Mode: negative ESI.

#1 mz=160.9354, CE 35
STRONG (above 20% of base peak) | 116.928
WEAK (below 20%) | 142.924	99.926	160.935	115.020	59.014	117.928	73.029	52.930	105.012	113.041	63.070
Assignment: Reads as inorganic or metal-containing ion. Retention time: 200 s.

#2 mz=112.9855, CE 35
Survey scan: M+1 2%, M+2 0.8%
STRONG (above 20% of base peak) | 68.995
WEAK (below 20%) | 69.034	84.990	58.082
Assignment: [M-H]- of C2HF3O2, probably Trifluoroacetic acid, O=C(O)C(F)(F)F. Likely class: Carboxylic acids and derivatives. Retention time: 203 s.
Chance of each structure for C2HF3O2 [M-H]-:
  Trifluoroacetic acid, O=C(O)C(F)(F)F (0.81)
  none of these (0.19)
Peak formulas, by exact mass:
  68.995: CF3- (CO2 lost)
  84.990: CF3O- (CO lost)

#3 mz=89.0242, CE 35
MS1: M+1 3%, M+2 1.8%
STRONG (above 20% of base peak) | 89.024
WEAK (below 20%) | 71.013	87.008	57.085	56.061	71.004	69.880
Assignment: Best ion formula, uncertain: C3H5O3-. This scan alone may not settle the call. Retention time: 200 s.

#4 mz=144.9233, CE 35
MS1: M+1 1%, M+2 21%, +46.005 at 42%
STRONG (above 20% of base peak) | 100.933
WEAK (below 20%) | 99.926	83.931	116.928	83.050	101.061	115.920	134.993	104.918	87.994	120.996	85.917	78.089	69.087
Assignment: Reads as inorganic or metal-containing ion. Retention time: 201 s.

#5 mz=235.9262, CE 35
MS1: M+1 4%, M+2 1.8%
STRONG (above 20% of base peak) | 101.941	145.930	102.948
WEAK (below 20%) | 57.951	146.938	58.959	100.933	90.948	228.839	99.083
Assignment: Reads as inorganic or metal-containing ion. Retention time: 200 s.

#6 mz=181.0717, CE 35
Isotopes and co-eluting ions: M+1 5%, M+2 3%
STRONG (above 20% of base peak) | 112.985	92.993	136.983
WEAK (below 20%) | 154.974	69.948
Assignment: Best ion formula, uncertain: C6H13O6-. Much of the strong signal is not assigned to this ion. Retention time: 204 s.

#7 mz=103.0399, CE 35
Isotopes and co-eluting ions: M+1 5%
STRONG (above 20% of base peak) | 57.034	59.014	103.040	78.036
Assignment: Best ion formula, uncertain: C4H7O3-. Retention time: 203 s.
Peak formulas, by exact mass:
  57.034: C3H5O- (CH2O2 lost)
  59.014: C2H3O2- (C2H4O lost)
  103.040: precursor

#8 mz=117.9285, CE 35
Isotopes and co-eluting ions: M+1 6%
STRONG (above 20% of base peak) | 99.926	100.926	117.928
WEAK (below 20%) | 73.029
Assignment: Reads as inorganic or metal-containing ion. Retention time: 202 s.

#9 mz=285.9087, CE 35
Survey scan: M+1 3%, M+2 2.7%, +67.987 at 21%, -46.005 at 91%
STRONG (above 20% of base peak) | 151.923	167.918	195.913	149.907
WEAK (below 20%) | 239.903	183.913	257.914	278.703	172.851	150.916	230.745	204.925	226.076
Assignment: Reads as inorganic or metal-containing ion. Retention time: 201 s.

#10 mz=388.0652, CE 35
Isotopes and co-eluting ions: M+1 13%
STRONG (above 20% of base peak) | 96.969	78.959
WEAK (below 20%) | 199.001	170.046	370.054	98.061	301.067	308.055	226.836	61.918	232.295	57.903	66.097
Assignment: Tentatively 5-N-Acetyl-9-O-phospho-neuraminic acid, CC(=O)NC1C(O)CC(O)(C(=O)O)OC1C(O)C(O)COP(=O)(O)O (C11H20NO12P, [M-H]-). Likely class: Organooxygen compounds. Retention time: 201 s.
Chance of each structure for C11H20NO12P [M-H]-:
  5-N-Acetyl-9-O-phospho-neuraminic acid, CC(=O)NC1C(O)CC(O)(C(=O)O)OC1C(O)C(O)COP(=O)(O)O (0.68)
  CC(=O)NC(C(O)CC(=O)C(=O)O)C(O)C(O)C(O)COP(=O)(O)O (0.14)
  none of these (0.18)
Peak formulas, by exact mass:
  78.959: O3P-
  96.969: H2O4P-
  98.061: C5H8NO-
  170.046: C7H8NO4-
  199.001: C4H8O7P-
  370.054: C11H17NO11P- (H2O lost)

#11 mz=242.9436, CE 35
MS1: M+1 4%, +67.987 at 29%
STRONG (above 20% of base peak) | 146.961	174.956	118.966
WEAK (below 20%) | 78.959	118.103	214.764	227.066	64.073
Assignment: Reads as inorganic or metal-containing ion. Retention time: 201 s.

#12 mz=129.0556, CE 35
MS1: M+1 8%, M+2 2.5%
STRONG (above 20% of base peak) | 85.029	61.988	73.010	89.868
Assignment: Best ion formula, uncertain: C6H9O3-. Retention time: 203 s.

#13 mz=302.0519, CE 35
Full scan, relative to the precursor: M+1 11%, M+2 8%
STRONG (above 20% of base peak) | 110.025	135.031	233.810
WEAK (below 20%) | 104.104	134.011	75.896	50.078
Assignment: Ion formula C11H12NO9-; adduct and structure open. This ion alone may not settle the call. Retention time: 204 s.

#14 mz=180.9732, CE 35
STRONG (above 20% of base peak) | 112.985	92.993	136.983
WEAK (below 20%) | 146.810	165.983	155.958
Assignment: Reads as inorganic or metal-containing ion. The spectrum may be mixed. Retention time: 203 s.

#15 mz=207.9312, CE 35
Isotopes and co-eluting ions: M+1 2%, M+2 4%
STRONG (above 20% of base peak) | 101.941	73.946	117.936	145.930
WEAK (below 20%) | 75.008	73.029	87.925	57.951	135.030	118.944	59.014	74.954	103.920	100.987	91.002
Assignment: Reads as inorganic or metal-containing ion. Retention time: 204 s.

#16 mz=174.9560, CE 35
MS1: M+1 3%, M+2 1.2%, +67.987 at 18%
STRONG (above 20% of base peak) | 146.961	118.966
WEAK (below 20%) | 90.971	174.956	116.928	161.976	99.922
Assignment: Reads as calcium adduct ion (CaC3H3O6-). Retention time: 204 s.

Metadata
Organism or sample type: Homo sapiens
Acquired on: Thermo Fusion Tribrid Orbitrap
Preparation in this study: Biopsies (~5 mg) homogenised in 80% methanol, centrifuged, dried, reconstituted in 15% acetonitrile; reversed-phase UPLC CSH C18 on Orbitrap Fusion Tribrid, untargeted LC-MS.
Sample metadata: clinical group: ulcerative colitis; material: colon biopsy; treatment: after FMT-AID; sample source: Biopsy; chromatography: Reversed phase; ACQUITY UPLC CSH C18 (100 x 1 mm, 1.7 um)
Dataset: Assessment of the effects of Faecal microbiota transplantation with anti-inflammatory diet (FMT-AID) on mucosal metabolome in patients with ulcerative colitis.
